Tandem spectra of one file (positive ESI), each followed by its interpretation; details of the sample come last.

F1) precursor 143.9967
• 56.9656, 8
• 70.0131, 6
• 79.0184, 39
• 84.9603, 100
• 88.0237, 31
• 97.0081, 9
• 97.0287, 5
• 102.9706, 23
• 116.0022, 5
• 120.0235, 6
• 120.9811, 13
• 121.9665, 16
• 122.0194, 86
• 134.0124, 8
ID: By mass alone: 97.0287 C5H5O2+, 79.0184 C5H3O+. No confident formula. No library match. Eluted at 334 s.

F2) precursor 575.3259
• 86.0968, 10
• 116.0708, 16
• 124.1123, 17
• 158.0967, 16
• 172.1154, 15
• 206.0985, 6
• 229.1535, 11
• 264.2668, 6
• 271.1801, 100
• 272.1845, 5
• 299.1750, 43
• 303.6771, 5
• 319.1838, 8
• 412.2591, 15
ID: By mass alone: 158.0967 C11H12N+, 124.1123 C8H14N+, 116.0708 C5H10NO2+, 86.0968 C5H12N+. No confident formula. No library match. Eluted at 334 s.

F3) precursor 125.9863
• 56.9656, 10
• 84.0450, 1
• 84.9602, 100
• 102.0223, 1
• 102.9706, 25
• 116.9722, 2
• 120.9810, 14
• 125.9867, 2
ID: Reads as calcium adduct ion (CaC3H4NO2+). Eluted at 336 s.

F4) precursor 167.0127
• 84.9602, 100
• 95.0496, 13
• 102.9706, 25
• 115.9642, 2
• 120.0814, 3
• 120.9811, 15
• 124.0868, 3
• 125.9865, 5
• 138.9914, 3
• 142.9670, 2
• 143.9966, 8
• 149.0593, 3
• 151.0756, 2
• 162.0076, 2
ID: Likely inorganic or metal-containing ion. Eluted at 337 s.

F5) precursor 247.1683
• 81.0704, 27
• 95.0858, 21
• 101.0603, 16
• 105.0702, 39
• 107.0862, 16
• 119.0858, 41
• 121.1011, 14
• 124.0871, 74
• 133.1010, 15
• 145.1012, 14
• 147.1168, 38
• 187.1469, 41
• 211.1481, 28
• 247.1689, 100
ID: Composition C16H23O2+; not identified further. Eluted at 339 s.
Assigned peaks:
81.0704: C6H9+
95.0858: C7H11+
101.0603: C5H9O2+
105.0702: C8H9+
107.0862: C8H11+
119.0858: C9H11+
121.1011: C9H13+
133.1010: C10H13+
145.1012: C11H13+
147.1168: C11H15+
211.1481: C16H19+ (loss of 2 H2O)
247.1689: C16H23O2+ (precursor)

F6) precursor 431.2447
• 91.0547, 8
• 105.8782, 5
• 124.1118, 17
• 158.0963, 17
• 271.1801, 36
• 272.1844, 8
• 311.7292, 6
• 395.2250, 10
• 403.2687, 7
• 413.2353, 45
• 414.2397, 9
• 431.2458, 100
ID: Mass differences fit H2O to 413.2353, 2 H2O to 395.2250. By mass alone: 158.0963 C11H12N+, 124.1118 C8H14N+, 91.0547 C7H7+. Ranked ion formulas (unconfirmed): C25H36ClN2O2+ (67% of fragment height). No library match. Eluted at 341 s.

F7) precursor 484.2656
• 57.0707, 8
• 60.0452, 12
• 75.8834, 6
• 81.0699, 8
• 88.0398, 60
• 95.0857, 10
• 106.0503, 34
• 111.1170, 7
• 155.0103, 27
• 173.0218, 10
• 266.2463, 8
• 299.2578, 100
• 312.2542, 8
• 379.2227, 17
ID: A weak lead: LPS 15:0, C21H42NO9P, [M+H]+. Eluted at 343 s.
Assigned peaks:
57.0707: C4H9+
60.0452: C2H6NO+
81.0699: C6H9+
88.0398: C3H6NO2+
95.0857: C7H11+
106.0503: C3H8NO3+
111.1170: C8H15+
155.0103: C3H8O5P+
173.0218: C3H10O6P+
299.2578: C18H35O3+
312.2542: C18H34NO3+

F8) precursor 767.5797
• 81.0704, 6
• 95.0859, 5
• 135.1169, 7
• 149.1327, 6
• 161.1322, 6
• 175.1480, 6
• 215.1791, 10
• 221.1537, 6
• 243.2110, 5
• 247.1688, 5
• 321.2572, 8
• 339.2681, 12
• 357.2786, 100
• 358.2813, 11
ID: Tentatively CC(CCC(=O)OC1CCC2(C)C(CCC3C2CC(O)C2(C)C(C(C)CCC(=O)O)CCC32)C1)C1CCC2C3CCC4CC(O)CCC4(C)C3CC(O)C12C or a related isomer (C48H78O7, [M+H]+). Likely class: Steroids and steroid derivatives. Eluted at 345 s.
Assigned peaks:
81.0704: C6H9+
95.0859: C7H11+
135.1169: C10H15+
149.1327: C11H17+
161.1322: C12H17+
175.1480: C13H19+
215.1791: C16H23+
221.1537: C14H21O2+
243.2110: C18H27+
247.1688: C16H23O2+
321.2572: C24H33+
339.2681: C24H35O+
357.2786: C24H37O2+

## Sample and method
Organism or sample type: Rattus norvegicus
Mass spectrometer: Q Exactive
This injection: treatment: control diet; time: time point 1; latitude and longitude as deposited: 42.06 N, 87.67 W; extract: methanol-water methanol-water (1:1); method: C18 reverse phase, positive mode, Q Exactive; material: feces; strain: Sprague Dawley
Project: ONR Primary - Stool and Plasma
MassIVE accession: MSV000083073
